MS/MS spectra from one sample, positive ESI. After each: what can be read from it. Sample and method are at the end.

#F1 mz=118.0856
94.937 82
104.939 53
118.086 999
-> Tentative composition C5H12NO2+. Retention 11.1 min.

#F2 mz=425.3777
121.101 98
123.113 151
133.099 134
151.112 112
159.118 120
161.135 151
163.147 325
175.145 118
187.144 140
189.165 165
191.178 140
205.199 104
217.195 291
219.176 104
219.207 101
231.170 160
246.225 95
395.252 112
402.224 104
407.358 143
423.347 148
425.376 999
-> Tentative composition C30H49O+. Retention 11.0 min.

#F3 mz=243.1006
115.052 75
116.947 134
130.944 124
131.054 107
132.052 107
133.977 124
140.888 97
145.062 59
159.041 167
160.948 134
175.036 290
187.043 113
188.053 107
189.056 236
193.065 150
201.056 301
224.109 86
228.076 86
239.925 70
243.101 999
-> Composition C15H15O3+; not identified further. A better scan would help confirm this. Retention 11.4 min.

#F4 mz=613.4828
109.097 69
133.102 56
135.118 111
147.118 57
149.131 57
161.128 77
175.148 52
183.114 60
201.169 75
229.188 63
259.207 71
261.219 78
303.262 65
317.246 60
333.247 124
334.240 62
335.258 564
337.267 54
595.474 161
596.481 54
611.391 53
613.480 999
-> Tentative composition C39H65O5+. Retention 11.2 min.

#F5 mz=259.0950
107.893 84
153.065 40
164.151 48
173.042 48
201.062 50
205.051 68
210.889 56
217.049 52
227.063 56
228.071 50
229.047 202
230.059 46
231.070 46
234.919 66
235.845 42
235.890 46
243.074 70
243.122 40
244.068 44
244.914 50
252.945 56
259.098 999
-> Precursor loses C3H6 to 217.049. Fragments with one fitting formula: 153.065 C7H9N2O2+. Retention 11.3 min.

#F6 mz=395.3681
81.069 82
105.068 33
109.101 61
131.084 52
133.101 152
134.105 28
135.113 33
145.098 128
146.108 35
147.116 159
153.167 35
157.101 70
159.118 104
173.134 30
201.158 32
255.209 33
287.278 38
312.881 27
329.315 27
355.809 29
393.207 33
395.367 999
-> Fragments with one fitting formula: 147.116 C11H15+, 133.101 C10H13+, 109.101 C8H13+, 81.069 C6H9+. Retention 11.3 min.

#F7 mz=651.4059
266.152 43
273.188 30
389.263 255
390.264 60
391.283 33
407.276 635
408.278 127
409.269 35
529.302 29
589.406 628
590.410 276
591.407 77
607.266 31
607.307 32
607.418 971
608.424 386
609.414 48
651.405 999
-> C34H60NaO10+; most likely C34H60O10 as [M+Na]+. No structure assigned. Retention 11.0 min.

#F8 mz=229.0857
78.879 8
84.042 7
119.972 7
131.048 22 C9H7O+ (loss of C5H6O2)
131.065 8
147.046 8
159.043 19 C10H7O2+ (loss of C4H6O)
160.045 9
163.045 9
173.059 16 C11H9O2+ (loss of C3H4O)
175.039 152 C10H7O3+ (loss of C4H6)
176.044 16
183.078 19
185.064 14
187.037 99 C11H7O3+ (loss of C3H6)
188.046 13
201.090 13 C13H13O2+ (loss of CO)
211.080 10
213.001 8
213.055 31
214.069 21
229.086 999 C14H13O3+ (precursor)
-> C14H13O3+; most likely C14H12O3 as [M+H]+. No structure assigned. A better scan would help confirm this. Confidence 0.91. Retention 11.1 min.
Possible structures for C14H12O3 [M+H]+ (probability): Seselin, CC1(C)C=Cc2c(ccc3ccc(=O)oc23)O1 0.17 | Xanthyletin, CC1(C)C=Cc2cc3ccc(=O)oc3cc2O1 0.10 | something else 0.73

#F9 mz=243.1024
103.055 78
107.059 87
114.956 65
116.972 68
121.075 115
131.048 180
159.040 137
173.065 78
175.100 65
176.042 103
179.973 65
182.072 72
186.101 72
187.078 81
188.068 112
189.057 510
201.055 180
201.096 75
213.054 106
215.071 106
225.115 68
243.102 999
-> Precursor loses C2H4 to 215.071, C3H6 to 201.055. Retention 11.5 min.

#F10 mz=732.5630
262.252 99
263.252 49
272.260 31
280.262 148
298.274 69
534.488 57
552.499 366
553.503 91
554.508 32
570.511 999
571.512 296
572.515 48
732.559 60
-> Composition C40H78NO10+; not identified further. Retention 11.3 min.

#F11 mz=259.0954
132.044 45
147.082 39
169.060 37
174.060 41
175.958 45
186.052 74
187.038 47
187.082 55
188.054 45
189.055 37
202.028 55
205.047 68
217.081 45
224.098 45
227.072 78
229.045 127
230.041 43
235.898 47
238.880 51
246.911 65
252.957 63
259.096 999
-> Composition C15H15O4+; not identified further. A better scan would help confirm this. Retention 11.3 min.

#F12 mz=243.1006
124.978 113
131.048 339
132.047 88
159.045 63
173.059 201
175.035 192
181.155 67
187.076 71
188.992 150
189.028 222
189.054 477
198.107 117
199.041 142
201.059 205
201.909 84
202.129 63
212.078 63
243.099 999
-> Tentative composition C15H15O3+. Retention 11.2 min.

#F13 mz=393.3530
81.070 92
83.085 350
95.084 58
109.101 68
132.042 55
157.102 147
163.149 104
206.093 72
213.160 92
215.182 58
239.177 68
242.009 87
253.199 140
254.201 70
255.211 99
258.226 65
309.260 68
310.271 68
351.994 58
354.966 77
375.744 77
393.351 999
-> Fragments with one fitting formula: 83.085 C6H11+. Retention 11.1 min.

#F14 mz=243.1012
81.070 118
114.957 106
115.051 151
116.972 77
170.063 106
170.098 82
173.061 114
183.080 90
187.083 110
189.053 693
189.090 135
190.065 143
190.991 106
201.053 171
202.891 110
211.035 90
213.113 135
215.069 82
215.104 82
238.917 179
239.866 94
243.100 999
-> Composition C15H15O3+; not identified further. Retention 11.1 min.

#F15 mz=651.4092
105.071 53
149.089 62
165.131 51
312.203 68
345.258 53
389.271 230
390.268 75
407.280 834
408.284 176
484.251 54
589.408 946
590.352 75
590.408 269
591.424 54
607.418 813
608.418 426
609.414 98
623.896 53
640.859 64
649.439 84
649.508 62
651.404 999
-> C34H60NaO10+; most likely C34H60O10 as [M+Na]+. No structure assigned. Retention 11.0 min.

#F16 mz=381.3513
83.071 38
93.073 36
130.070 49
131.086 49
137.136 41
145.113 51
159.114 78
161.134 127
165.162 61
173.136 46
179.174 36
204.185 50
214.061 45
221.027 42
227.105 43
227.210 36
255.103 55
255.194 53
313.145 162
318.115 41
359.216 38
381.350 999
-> Tentative composition C28H45+. A better scan would help confirm this. Retention 11.0 min.

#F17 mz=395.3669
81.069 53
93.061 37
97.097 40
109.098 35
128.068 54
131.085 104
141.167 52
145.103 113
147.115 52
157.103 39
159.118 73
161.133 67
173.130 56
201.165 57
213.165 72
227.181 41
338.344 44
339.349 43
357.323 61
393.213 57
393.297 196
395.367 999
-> Tentative composition C29H47+. A better scan would help confirm this. Retention 11.4 min.

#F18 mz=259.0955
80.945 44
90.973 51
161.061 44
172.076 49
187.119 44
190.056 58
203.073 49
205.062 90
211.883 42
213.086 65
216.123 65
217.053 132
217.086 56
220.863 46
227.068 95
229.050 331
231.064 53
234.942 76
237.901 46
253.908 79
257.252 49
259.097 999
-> Precursor loses C2H4 to 231.064, CH4O to 227.068. Retention 11.5 min.

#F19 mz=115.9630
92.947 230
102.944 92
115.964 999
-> Reads as inorganic or metal-containing ion. A better scan would help confirm this. Confidence 0.78. Retention 11.4 min.

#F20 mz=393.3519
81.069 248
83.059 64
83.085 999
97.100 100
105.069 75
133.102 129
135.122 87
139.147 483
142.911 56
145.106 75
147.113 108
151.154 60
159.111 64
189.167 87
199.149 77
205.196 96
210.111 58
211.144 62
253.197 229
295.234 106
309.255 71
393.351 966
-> Fragments with one fitting formula: 139.147 C10H19+, 105.069 C8H9+, 97.100 C7H13+, 83.085 C6H11+, 81.069 C6H9+. Formula candidates: C29H45+ 0.27. Retention 11.2 min.

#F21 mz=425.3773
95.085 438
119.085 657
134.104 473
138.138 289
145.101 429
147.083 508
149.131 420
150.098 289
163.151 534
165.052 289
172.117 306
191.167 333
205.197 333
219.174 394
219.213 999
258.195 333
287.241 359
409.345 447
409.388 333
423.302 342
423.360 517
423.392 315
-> Fragments with one fitting formula: 149.131 C11H17+, 145.101 C11H13+, 119.085 C9H11+, 95.085 C7H11+. Retention 11.0 min.

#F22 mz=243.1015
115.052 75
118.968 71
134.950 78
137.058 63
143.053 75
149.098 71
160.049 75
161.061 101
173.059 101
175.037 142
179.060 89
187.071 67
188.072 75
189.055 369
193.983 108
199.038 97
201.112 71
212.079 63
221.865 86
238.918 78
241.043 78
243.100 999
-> Tentative composition C15H15O3+. A better scan would help confirm this. Retention 11.2 min.

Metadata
Species: Citrus sinensis
Instrument: maXis 4G
Study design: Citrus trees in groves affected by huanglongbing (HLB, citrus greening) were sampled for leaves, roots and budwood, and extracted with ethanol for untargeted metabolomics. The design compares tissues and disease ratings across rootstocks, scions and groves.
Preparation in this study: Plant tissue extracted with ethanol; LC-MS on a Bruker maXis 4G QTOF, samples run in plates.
Run details: genotype: rootstock: 897 (Cleo x Flying Dragon Trifoliate); hlb disease rating: 2.5; material: Roots; strain: Ruby Red; health: Survivor
Title: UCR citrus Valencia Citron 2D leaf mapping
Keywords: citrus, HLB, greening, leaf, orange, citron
